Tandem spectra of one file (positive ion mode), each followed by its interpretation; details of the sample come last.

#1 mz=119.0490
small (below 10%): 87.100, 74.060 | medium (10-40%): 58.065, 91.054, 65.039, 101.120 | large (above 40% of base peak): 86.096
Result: Mass differences fit CO to 91.054. Small ions: 91.054 C7H7+, 65.039 C5H5+, 58.065 C3H8N+. tR 112 s.

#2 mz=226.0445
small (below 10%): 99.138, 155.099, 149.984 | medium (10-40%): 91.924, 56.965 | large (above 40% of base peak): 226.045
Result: Reads as inorganic or metal-containing ion. tR 112 s.

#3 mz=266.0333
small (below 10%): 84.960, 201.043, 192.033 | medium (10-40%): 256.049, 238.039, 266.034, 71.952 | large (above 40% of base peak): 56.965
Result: Likely calcium adduct ion: CaC10H12NO5+. tR 112 s.

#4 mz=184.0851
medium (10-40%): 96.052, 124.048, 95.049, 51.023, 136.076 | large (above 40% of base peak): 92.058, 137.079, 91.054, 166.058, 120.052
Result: Small ions: 136.076 C8H10NO+, 91.054 C7H7+, 51.023 C4H3+. Often a marker: 136.076 (tyrosine immonium), 91.054 (benzyl or tropylium); isomers are possible. tR 113 s.

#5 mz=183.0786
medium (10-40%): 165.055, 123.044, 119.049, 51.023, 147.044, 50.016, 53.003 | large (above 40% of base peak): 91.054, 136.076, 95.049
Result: Small ions: 95.049 C6H7O+, 91.054 C7H7+, 51.023 C4H3+. Often a marker: 91.054 (benzyl or tropylium); isomers are possible. tR 113 s.

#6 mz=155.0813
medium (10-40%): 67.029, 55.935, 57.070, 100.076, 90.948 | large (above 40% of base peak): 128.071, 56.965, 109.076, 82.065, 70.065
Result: Tentatively 1-(cyanomethyl)pyrrolidine-2-carboxylic acid, N#CCN1CCCC1C(=O)O (C7H10N2O2, [M+H]+). Likely class: Carboxylic acids and derivatives. tR 113 s.
Peaks: m/z 57.070 C4H9+ (loss of C3H2N2O2) | m/z 67.029 C3H3N2+ (loss of C4H8O2) | m/z 70.065 C4H8N+ (loss of C3H3NO2) | m/z 82.065 C5H8N+ (loss of C2H3NO2) | m/z 100.076 C5H10NO+ (loss of C2HNO) | m/z 109.076 C6H9N2+ (loss of CH2O2) | m/z 128.071 C6H10NO2+ (loss of HCN)
Ranked candidates for C7H10N2O2 [M+H]+: 1-(cyanomethyl)pyrrolidine-2-carboxylic acid, N#CCN1CCCC1C(=O)O: 0.56 | other: 0.44

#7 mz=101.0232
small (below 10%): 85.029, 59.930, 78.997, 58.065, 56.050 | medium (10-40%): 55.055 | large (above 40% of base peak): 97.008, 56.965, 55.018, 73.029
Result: The ion is C4H5O3+. Much of the strong signal is not assigned to this ion. tR 114 s.

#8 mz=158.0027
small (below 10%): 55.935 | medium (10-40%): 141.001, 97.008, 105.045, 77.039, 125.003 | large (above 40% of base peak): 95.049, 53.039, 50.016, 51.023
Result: No annotation. tR 115 s.

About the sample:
Organism: Homo sapiens
MS platform: Q Exactive
Run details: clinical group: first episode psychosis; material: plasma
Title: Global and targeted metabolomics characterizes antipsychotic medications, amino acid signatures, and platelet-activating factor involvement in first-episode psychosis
